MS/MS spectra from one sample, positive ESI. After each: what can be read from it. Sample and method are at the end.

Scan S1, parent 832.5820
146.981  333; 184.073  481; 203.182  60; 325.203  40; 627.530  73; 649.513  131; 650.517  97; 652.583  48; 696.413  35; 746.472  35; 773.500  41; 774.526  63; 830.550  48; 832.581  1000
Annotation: Tentative composition C46H84NNaO8P+. Estimated probability 0.61. It comes off at 9.9 min.
Peak formulas, by exact mass: 832.581 precursor; 746.472 C40H70NNaO8P+ loss of C6H14

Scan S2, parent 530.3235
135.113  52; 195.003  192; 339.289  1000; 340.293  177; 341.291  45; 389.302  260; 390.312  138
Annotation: Tentatively the lipid LPE 22:4 (C27H48NO7P, [M+H]+). Estimated probability 0.50. It comes off at 7.9 min.
Peak formulas, by exact mass: 390.312 C21H45NO3P+; 389.302 C25H41O3+; 339.289 C21H39O3+

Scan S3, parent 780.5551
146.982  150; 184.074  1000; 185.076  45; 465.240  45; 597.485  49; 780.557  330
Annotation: Tentative composition C42H80NNaO8P+. Class: Glycerophospholipids. Estimated probability 0.62. It comes off at 10.2 min.
Peak formulas, by exact mass: 780.557 precursor; 465.240 C23H39NaO6P+

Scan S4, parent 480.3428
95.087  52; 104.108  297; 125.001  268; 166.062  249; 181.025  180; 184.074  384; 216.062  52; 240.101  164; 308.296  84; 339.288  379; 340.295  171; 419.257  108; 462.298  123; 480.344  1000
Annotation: Likely formula C24H50NO6P ([M+H]+, ion C24H51NO6P+). Estimated probability 0.97. It comes off at 7.9 min.
Peak formulas, by exact mass: 480.344 precursor; 339.288 C21H39O3+; 308.296 C20H38NO+; 216.062 C5H15NO6P+; 181.025 C5H10O5P+; 166.062 C5H13NO3P+; 104.108 C5H14NO+

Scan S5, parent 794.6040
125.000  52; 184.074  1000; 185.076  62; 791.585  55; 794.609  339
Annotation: Tentative composition C46H85NO7P+. Class: Glycerophospholipids. Estimated probability 0.63. It comes off at 8.8 min.

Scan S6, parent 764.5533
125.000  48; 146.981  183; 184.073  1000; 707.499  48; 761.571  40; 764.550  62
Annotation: Tentative composition C42H80NNaO7P+. Estimated probability 0.64. It comes off at 10.6 min.
Peak formulas, by exact mass: 764.550 precursor; 707.499 C39H73NaO7P+ loss of C3H7N

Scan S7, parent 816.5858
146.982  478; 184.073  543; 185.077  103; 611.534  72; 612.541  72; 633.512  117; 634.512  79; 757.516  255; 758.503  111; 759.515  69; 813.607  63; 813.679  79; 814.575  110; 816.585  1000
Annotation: Tentative composition C46H84NNaO7P+. Estimated probability 0.77. It comes off at 9.9 min.
Peak formulas, by exact mass: 816.585 precursor; 758.503 C42H74NNaO7P+ loss of C4H10; 757.516 C43H75NaO7P+ loss of C3H9N

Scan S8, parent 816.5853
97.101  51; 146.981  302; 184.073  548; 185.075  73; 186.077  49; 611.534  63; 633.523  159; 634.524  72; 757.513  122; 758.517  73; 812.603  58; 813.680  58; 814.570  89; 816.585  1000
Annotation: Tentative composition C46H84NNaO7P+. Estimated probability 0.77. It comes off at 10.3 min.
Peak formulas, by exact mass: 816.585 precursor; 758.517 C42H74NNaO7P+ loss of C4H10; 757.513 C43H75NaO7P+ loss of C3H9N; 97.101 C7H13+

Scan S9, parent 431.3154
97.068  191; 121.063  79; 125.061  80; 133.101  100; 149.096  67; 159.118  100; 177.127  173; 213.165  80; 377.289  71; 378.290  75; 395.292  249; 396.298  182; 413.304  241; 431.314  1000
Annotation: [M+H]+ of C27H42O4, probably CC(CCCC(C)C1CCC2C3C(O)CC4=CC(=O)CCC4(C)C3CCC12C)C(=O)O. Class: Steroids and steroid derivatives. Estimated probability 0.79. It comes off at 7.7 min.
Structure candidates for C27H42O4 [M+H]+, most likely first: 79% CC(CCCC(C)C1CCC2C3C(O)CC4=CC(=O)CCC4(C)C3CCC12C)C(=O)O; 21% none of these
Peak formulas, by exact mass: 431.314 precursor; 413.304 C27H41O3+ loss of H2O; 395.292 C27H39O2+ loss of 2 H2O; 213.165 C16H21+; 177.127 C12H17O+; 159.118 C12H15+; 149.096 C10H13O+; 133.101 C10H13+; 125.061 C7H9O2+

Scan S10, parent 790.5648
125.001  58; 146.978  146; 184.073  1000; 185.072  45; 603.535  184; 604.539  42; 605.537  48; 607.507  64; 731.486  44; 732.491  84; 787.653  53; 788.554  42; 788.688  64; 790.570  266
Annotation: Tentative composition C42H81NO10P+. A better scan would help confirm this. Estimated probability 0.69. It comes off at 9.5 min.
Peak formulas, by exact mass: 731.486 C39H72O10P+ loss of C3H9N; 603.535 C39H71O4+

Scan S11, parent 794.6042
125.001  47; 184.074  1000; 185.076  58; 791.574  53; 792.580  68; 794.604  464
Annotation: Tentative composition C46H85NO7P+. Class: Glycerophospholipids. Estimated probability 0.63. It comes off at 9.9 min.

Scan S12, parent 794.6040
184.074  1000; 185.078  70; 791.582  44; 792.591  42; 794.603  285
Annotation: Tentative composition C46H85NO7P+. Class: Glycerophospholipids. Estimated probability 0.63. It comes off at 9.4 min.

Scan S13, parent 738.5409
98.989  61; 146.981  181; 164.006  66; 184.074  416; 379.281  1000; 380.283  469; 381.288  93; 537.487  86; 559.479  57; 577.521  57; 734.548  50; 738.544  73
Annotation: Likely the lipid PC O-32:2 (C40H78NO7P, [M+Na]+). Another ion of the same compound would help confirm this. Estimated probability 0.77. It comes off at 9.8 min.

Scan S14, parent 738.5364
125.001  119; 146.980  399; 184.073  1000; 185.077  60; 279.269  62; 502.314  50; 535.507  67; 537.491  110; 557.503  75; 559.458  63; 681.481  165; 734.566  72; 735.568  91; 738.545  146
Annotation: Tentative composition C40H78NNaO7P+. Another ion of the same compound would help confirm this. Estimated probability 0.71. It comes off at 10.3 min.
Peak formulas, by exact mass: 738.545 precursor; 681.481 C37H71NaO7P+ loss of C3H7N; 537.491 C34H65O4+; 279.269 C19H35O+

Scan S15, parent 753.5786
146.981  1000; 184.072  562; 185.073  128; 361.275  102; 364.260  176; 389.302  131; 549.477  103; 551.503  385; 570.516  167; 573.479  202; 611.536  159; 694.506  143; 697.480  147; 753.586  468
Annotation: Tentative composition C41H83N2NaO6P+. Estimated probability 0.67. It comes off at 10.7 min.

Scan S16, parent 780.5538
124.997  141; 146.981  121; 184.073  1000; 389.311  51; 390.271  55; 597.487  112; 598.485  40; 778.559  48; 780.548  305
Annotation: Tentative composition C42H80NNaO8P+. Class: Glycerophospholipids. Estimated probability 0.62. It comes off at 9.6 min.
Peak formulas, by exact mass: 780.548 precursor; 390.271 C18H42NNaO4P+

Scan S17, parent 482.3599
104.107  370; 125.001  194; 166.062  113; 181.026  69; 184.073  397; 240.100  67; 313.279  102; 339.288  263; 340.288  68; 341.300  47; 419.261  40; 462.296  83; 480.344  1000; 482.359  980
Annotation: Likely the lipid LPC O-16:0 (C24H52NO6P, [M+H]+). Estimated probability 0.72. It comes off at 7.8 min.
Peak formulas, by exact mass: 482.359 precursor; 339.288 C21H39O3+; 181.026 C5H10O5P+; 166.062 C5H13NO3P+; 104.107 C5H14NO+

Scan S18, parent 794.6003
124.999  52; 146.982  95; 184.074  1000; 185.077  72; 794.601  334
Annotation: Tentative composition C46H85NO7P+. Estimated probability 0.63. It comes off at 10.4 min.

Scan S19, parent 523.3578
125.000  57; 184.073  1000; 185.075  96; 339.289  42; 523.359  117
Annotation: Composition C26H53NO7P+; not identified further. What was isolated is the M+1 isotope of that ion. Estimated probability 0.95. It comes off at 7.7 min.

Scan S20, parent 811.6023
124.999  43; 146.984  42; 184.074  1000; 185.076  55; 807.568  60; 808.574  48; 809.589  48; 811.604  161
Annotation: Likely the lipid PC 38:4 (C46H84NO8P, [M+H]+). What was isolated is the M+1 isotope of that ion. Estimated probability 0.75. It comes off at 9.9 min.

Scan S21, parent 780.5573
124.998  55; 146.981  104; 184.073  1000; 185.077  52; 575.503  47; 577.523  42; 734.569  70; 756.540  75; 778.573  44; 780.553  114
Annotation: Likely formula C44H78NO8P ([M+H]+, ion C44H79NO8P+). Class: Glycerophospholipids. Estimated probability 0.92. It comes off at 10.8 min.
Peak formulas, by exact mass: 780.553 precursor; 577.523 C37H69O4+; 575.503 C37H67O4+

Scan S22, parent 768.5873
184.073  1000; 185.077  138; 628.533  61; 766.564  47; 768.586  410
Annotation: Tentative composition C44H83NO7P+. Class: Glycerophospholipids. Estimated probability 0.82. It comes off at 8.2 min.
Peak formulas, by exact mass: 768.586 precursor; 628.533 C40H70NO4+

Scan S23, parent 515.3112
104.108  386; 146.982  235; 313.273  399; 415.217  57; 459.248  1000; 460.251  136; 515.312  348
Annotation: Losses from the precursor: C4H8 to 459.248. It comes off at 7.6 min.

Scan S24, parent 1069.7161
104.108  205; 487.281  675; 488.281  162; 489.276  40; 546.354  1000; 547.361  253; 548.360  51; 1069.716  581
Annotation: Composition C52H108N2NaO14P2+; not identified further. It comes off at 8.4 min.

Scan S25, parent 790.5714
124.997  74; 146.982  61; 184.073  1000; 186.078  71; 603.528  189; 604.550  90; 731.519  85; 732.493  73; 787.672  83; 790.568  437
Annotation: Tentative composition C44H82NNaO7P+. Another ion of the same compound would help confirm this. Estimated probability 0.61. It comes off at 9.0 min.
Peak formulas, by exact mass: 790.568 precursor; 732.493 C40H72NNaO7P+ loss of C4H10

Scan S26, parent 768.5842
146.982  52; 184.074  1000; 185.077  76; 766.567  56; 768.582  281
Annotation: Composition C44H83NO7P+; not identified further. Class: Glycerophospholipids. Estimated probability 0.96. It comes off at 9.8 min.

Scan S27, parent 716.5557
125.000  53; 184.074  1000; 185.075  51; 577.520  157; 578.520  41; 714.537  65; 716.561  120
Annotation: Likely formula C40H78NO7P ([M+H]+, ion C40H79NO7P+). Class: Glycerophospholipids. Estimated probability 0.85. It comes off at 10.1 min.
Peak formulas, by exact mass: 716.561 precursor; 577.520 C37H69O4+

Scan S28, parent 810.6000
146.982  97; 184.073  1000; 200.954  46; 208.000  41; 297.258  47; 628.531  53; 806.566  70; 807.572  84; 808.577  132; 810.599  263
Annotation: Likely the lipid PC 38:4 (C46H84NO8P, [M+H]+). Estimated probability 0.89. It comes off at 9.5 min.
Peak formulas, by exact mass: 810.599 precursor; 628.531 C40H70NO4+; 297.258 C22H33+; 208.000 C5H7NO6P+

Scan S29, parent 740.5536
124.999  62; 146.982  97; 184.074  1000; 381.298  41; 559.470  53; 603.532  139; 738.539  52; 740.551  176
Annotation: Formula candidates: C40H80NNaO7P+, score 0.26. It comes off at 10.5 min.

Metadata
Source: Homo sapiens
Acquired on: maXis
Preparation in this study: Tissue sections extracted with ethyl acetate:methanol:water 2:2:1 (1 ml/g), dried, analysed by LC-MS/MS on a maXis high-resolution QTOF.
Material: lung tissue
Clinical group: cystic fibrosis
Extract: ethyl acetate:methanol:water 2:2:1
Dataset: Cystic Fibrosis Human lung tissue
